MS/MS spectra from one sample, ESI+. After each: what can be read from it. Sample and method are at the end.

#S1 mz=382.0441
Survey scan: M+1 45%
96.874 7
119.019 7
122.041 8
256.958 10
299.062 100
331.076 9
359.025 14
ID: Likely siloxane background ion. A better scan would help confirm this. RT 1.3 min.

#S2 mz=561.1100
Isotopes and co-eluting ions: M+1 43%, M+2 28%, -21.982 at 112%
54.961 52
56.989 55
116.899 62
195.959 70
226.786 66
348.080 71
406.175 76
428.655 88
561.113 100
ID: Likely inorganic or metal-containing ion. RT 1.4 min.

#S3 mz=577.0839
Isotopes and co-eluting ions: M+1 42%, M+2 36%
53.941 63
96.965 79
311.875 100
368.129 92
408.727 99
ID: Likely inorganic or metal-containing ion. RT 1.5 min.

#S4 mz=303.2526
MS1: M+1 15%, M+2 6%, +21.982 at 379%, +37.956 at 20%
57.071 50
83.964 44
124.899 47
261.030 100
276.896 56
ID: Best ion formula, uncertain: C17H35O4+. Much of the strong signal is not assigned to this ion. RT 1.5 min.

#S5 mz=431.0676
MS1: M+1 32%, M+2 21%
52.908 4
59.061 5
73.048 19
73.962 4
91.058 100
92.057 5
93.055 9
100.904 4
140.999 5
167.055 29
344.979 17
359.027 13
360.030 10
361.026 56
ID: Candidate ion formulas, none certain: C21H16N2NaO5S+ (65% of fragment height). If right, neutral C21H16N2O5S, [M+Na]+. If C21H16N2NaO5S+: peaks explained: 361.026 C17H10N2NaO4S+, 360.030 C18H11NNaO4S+, 140.999 C4H6NaO2S+, 59.061 C2H7N2+. RT 1.5 min.

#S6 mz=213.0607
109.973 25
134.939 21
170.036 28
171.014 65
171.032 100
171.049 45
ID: Neutral losses: C2H2O to 171.049, C3H6 to 171.014. RT 1.6 min.

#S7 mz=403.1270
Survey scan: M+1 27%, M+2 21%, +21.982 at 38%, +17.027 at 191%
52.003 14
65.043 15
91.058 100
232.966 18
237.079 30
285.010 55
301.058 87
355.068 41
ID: Best ion formula, uncertain: C21H20N2NaO5+. Another ion of the same compound would help confirm this. Much of the strong signal is not assigned to this ion. RT 1.6 min.

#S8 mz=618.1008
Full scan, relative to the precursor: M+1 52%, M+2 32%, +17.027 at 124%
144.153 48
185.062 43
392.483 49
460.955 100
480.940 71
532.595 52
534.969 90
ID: Likely inorganic or metal-containing ion. RT 2.3 min.

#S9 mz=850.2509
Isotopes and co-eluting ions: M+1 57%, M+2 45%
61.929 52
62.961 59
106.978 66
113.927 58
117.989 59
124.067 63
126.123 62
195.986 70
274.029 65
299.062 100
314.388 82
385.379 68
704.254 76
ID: Likely siloxane background ion. A better scan would help confirm this. RT 2.5 min.

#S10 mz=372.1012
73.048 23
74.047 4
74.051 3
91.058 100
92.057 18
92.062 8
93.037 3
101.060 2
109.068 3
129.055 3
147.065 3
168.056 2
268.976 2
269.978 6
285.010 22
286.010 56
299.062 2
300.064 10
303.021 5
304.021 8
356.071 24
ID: Candidate ion formulas, none certain: C18H18N3O4S+ (52% of fragment height). RT 2.6 min.

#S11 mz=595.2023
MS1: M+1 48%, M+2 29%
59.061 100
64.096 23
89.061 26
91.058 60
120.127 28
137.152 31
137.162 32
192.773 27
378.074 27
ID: No annotation. RT 2.7 min.

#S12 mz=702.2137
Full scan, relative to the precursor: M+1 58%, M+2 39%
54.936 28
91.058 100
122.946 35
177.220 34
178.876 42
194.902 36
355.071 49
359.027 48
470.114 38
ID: Likely siloxane background ion. A better scan would help confirm this. RT 3.0 min.

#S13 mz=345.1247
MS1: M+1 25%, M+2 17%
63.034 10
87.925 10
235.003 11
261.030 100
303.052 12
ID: Candidate ion formulas, none certain: C21H17N2O3+ (43% of fragment height). RT 3.6 min.

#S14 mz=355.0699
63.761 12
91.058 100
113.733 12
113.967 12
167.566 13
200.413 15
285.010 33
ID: Likely siloxane background ion. A better scan would help confirm this. RT 3.8 min.

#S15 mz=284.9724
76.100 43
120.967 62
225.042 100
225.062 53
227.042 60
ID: Likely siloxane background ion. The spectrum may be mixed. RT 3.8 min.

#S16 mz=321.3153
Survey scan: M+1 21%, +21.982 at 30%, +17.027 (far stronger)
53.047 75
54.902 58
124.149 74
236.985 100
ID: Ion formula C22H41O+; adduct and structure open. Another ion of the same compound would help confirm this. Much of the strong signal is not assigned to this ion. RT 4.5 min.

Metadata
Species: Homo sapiens
Instrument: Thermo Scientific Q Exactive Orbitrap
Treatment: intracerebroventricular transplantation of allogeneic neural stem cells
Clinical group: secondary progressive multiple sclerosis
Material: cerebrospinal fluid
Time: run-in start (before transplantation)
Method: lipidomics positive mode
Run details: time group: START
Study: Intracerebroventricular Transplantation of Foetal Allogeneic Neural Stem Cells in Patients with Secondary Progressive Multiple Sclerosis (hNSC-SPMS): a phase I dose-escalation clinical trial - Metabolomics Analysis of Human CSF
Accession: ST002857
